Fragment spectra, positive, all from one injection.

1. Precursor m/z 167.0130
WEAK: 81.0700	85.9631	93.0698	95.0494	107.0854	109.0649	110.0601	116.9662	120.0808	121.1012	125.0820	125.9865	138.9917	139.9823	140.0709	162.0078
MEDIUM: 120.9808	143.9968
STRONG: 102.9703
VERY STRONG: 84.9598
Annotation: Reads as inorganic or metal-containing ion. It comes off at 2.5 min.

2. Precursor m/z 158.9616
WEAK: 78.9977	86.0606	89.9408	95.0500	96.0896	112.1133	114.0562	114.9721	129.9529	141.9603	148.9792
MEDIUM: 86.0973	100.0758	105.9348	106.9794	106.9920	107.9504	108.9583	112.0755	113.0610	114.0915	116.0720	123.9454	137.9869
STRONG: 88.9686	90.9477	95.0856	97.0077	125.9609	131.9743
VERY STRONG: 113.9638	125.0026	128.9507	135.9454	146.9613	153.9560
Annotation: Reads as inorganic or metal-containing ion. It comes off at 2.6 min.

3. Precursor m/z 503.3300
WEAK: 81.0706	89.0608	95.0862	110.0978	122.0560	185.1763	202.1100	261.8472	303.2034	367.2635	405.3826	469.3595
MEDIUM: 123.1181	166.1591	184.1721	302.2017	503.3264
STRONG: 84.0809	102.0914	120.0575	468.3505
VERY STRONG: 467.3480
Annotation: By mass alone: 166.1591 C11H20N+, 84.0809 C5H10N+. It comes off at 2.6 min.

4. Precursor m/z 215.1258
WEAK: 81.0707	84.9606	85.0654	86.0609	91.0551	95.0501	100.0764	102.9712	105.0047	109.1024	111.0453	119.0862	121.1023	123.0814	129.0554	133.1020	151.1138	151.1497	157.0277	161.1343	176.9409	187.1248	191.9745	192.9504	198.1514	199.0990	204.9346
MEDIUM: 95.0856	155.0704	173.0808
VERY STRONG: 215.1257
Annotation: Unassigned. It comes off at 2.6 min.

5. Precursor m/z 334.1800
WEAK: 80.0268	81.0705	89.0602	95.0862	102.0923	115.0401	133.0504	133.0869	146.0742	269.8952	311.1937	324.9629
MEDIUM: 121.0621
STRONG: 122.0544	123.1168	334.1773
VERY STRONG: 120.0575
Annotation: Likely formula C16H28ClNO4 ([M+H]+, ion C16H29ClNO4+). It comes off at 2.6 min.
Candidates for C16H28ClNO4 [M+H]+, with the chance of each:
CC1(C)CC(OC(=O)CCCC(=O)O)CC(C)(C)N1CCCl (in silico), p=0.14
none of these, p=0.86
Fragment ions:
120.0575 C5H11ClN+
334.1773 C16H29ClNO4+ precursor

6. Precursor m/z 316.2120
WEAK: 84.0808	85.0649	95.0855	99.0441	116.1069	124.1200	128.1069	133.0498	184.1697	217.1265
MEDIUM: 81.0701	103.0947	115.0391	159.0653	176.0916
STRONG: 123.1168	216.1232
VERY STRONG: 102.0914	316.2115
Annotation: [M+H]+ of C16H29NO5; a weak lead is COC(=O)CCC(=O)OCCN1C(C)(C)CC(O)CC1(C)C or something close to it. It comes off at 2.5 min.
Candidates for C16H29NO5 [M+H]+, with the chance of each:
COC(=O)CCC(=O)OCCN1C(C)(C)CC(O)CC1(C)C, p=0.32
C=C(CC(=O)OC)OOCCN1C(C)(C)CC(O)CC1(C)C, p=0.06
COC(=O)CCC(=O)OCCN1C(C)(C)CCC(O)C1(C)C, p=0.05
COC(=O)CCC(=O)OC1CC(C)(C)N(CCO)C(C)(C)C1 (in silico), p=0.03
none of these, p=0.54
Fragment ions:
81.0701 C6H9+
84.0808 C5H10N+
102.0914 C5H12NO+
115.0391 C5H7O3+
128.1069 C7H14NO+ loss of C9H16O4
159.0653 C7H11O4+ loss of C9H19NO
176.0916 C7H14NO4+ loss of C9H16O
216.1232 C10H18NO4+ loss of C6H12O
316.2115 C16H30NO5+ precursor

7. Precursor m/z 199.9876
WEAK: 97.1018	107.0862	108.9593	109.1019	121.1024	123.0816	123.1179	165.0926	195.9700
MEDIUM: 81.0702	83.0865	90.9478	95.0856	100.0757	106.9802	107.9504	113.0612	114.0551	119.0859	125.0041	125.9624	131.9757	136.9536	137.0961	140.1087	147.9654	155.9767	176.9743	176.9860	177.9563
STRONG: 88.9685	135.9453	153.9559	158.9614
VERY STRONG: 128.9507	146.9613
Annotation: Reads as inorganic or metal-containing ion. It comes off at 2.5 min.

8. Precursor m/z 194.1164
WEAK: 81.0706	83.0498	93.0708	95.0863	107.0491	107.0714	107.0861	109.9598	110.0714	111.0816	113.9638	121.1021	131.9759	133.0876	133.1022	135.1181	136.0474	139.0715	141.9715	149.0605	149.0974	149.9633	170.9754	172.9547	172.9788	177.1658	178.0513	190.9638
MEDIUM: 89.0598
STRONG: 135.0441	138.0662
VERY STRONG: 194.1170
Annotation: Tentative composition C11H16NO2+. A better scan would help confirm this. It comes off at 2.6 min.
Fragment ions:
107.0491 C7H7O+ loss of C4H9NO
135.0441 C8H7O2+ loss of C3H9N
194.1170 C11H16NO2+ precursor

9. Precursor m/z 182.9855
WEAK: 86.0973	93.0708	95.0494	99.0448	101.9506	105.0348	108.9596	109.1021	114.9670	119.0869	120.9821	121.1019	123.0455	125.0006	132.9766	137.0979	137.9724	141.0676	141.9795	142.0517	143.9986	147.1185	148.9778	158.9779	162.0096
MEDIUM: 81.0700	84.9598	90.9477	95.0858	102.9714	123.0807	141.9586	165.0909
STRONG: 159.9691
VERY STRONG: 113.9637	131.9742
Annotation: Reads as inorganic or metal-containing ion. It comes off at 2.6 min.

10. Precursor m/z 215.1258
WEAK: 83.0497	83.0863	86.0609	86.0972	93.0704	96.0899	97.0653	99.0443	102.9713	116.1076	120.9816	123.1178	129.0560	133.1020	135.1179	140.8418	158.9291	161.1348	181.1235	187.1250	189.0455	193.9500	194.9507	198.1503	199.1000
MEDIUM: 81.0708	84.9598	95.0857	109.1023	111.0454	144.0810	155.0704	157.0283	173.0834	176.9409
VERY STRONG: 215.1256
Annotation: By mass alone: 86.0972 C5H12N+. It comes off at 2.5 min.

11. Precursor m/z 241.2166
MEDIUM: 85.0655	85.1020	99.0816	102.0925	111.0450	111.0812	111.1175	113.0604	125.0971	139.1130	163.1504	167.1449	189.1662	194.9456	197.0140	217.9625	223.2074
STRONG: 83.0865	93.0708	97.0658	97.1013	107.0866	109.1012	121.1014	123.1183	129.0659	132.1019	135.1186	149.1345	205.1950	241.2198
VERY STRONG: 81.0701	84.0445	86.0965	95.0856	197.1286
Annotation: Neutral losses: 2 H2O to 205.1950. By mass alone: 125.0971 C8H13O+, 113.0604 C6H9O2+, 111.1175 C8H15+, 111.0812 C7H11O+, 109.1012 C8H13+, 97.1013 C7H13+, 95.0856 C7H11+, 85.1020 C6H13+, 85.0655 C5H9O+, 83.0865 C6H11+, 81.0701 C6H9+. It comes off at 2.6 min.

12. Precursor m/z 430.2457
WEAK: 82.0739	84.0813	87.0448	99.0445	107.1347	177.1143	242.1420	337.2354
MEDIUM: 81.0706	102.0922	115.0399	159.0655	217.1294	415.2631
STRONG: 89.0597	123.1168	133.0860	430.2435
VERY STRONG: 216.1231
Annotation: [M+H]+ of C21H35NO8; best candidate, uncertain: COC(=O)CCC(=O)OCCN1C(C)(C)CC(OC(=O)CCC(=O)OC)CC1(C)C. It comes off at 2.6 min.
Candidates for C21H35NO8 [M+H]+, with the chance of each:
COC(=O)CCC(=O)OCCN1C(C)(C)CC(OC(=O)CCC(=O)OC)CC1(C)C, p=0.65
none of these, p=0.35
Fragment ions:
81.0706 C6H9+
89.0597 C4H9O2+
102.0922 C5H12NO+
115.0399 C5H7O3+
133.0860 C6H13O3+
159.0655 C7H11O4+
216.1231 C10H18NO4+
430.2435 C21H36NO8+ precursor

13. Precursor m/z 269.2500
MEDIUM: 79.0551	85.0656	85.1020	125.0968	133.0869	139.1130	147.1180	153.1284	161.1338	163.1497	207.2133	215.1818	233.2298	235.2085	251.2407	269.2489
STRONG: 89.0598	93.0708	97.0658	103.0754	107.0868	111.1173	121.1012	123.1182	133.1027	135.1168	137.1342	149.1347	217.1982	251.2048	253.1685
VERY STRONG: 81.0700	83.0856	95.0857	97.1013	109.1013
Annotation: Neutral losses: 2 H2O to 233.2298. By mass alone: 153.1284 C10H17O+, 125.0968 C8H13O+, 97.0658 C6H9O+, 85.1020 C6H13+, 85.0656 C5H9O+. It comes off at 2.6 min.

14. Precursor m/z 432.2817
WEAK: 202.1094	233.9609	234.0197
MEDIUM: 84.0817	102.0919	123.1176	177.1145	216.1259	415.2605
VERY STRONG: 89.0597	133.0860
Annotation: Likely Nonaethylene glycol, OCCOCCOCCOCCOCCOCCOCCOCCOCCO (C18H38O10, [M+NH4]+). It comes off at 2.5 min.
Candidates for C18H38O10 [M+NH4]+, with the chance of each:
Nonaethylene glycol, OCCOCCOCCOCCOCCOCCOCCOCCOCCO, p=0.85
none of these, p=0.15
Fragment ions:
89.0597 C4H9O2+ from *CCOCCO
133.0860 C6H13O3+ from *CCOCCOCCO
177.1145 C11H15NO+•

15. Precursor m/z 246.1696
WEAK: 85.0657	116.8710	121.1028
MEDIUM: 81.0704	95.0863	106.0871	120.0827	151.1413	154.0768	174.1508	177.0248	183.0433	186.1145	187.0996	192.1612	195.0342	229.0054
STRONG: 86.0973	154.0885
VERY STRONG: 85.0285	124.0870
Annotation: By mass alone: 106.0871 C4H12NO2+, 95.0863 C7H11+, 86.0973 C5H12N+, 85.0285 C4H5O2+, 81.0704 C6H9+. It comes off at 2.6 min.

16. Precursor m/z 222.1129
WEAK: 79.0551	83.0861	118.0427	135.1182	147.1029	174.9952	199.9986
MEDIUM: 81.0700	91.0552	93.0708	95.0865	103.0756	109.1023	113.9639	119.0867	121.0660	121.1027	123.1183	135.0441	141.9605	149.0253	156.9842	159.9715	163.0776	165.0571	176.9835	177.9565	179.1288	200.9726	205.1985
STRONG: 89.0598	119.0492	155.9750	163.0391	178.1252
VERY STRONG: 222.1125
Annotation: The ion is C12H16NO3+. It comes off at 2.5 min.

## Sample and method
Listed for the study as a whole: Homo sapiens, Propionibacterium acnes
Acquired on: Q Exactive
Preparation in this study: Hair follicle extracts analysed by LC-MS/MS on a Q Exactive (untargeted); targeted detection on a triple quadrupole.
Dataset: hair follicles propimycin detection
Accession: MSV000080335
